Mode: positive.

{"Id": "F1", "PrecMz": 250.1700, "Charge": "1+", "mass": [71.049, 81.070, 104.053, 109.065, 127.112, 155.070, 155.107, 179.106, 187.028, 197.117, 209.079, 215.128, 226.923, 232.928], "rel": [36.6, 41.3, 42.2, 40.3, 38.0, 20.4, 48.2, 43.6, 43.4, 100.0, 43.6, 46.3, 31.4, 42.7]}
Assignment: No annotation. It comes off at 44 s.

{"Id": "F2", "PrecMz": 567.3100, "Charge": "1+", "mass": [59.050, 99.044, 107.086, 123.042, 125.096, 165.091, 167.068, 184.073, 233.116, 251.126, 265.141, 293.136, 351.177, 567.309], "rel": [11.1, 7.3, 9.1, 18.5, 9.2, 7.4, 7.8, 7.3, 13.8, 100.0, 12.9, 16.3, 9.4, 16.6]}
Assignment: Ion formula probably C28H48NaO10+. The call may need more than this one scan. It comes off at 249 s.
Peaks:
59.050: C3H7O+
99.044: C5H7O2+
107.086: C8H11+
123.042: C5H8NaO2+
165.091: C10H13O2+
167.068: C7H12NaO3+
233.116: C12H18NaO3+
251.126: C12H20NaO4+
265.141: C13H22NaO4+
293.136: C14H22NaO5+
351.177: C17H28NaO6+
567.309: C28H48NaO10+ precursor

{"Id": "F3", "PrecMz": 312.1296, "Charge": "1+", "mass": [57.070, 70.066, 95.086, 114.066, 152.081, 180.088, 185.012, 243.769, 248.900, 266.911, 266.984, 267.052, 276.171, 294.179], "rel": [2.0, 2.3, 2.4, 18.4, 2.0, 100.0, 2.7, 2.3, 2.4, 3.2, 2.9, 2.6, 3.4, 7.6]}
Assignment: Ion formula probably C12H18N5O5+. It comes off at 47 s.
Peaks:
114.066: C4H8N3O+ (C8H10N2O4 lost)
180.088: C7H10N5O+ (C5H8O4 lost)
Structure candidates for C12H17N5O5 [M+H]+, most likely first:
N2,N2-Dimethylguanosine, CN(C)c1nc2c(ncn2C2OC(CO)C(O)C2O)c(=O)[nH]1, p=0.30
other, p=0.70

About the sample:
Organism or sample type: Homo sapiens
Acquired on: Q Exactive
Clinical group: healthy
Material: vagina
Extract: ethanol-water (9:1)
Method: C18 positive ESI, Q Exactive
Project: Amerindians UrbanizationGradient
MassIVE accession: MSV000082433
